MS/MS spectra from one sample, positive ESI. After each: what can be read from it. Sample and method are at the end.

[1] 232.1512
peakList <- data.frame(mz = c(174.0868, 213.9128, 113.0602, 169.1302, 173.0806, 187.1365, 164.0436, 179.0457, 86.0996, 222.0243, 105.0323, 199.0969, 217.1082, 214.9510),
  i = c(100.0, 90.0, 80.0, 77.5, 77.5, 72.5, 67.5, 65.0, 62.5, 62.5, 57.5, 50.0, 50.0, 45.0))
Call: Best ion formula, uncertain: C11H22NO4+. This scan alone may not settle the call. Elutes at 52 s.

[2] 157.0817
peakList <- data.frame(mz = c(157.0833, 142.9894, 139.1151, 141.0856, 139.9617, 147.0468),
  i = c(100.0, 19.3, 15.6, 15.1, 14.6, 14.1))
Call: Best ion formula, uncertain: C6H14NaO3+. This scan alone may not settle the call. Elutes at 60 s.

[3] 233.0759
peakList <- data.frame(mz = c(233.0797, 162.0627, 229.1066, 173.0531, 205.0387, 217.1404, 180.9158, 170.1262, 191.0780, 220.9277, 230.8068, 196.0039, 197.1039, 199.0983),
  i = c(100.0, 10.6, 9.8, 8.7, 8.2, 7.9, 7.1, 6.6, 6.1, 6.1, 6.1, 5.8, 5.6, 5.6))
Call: Best ion formula, uncertain: C11H14NaO4+. Another ion of the same compound would help confirm this. Elutes at 63 s.

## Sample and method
Sample origin: Homo sapiens
Instrument: maXis
Sample: material: skin swab, armpit; method: reverse phase C18, positive ESI, Maxis Impact II; time: Week 4; clinical group: healthy
Dataset: Lululemon clothes study
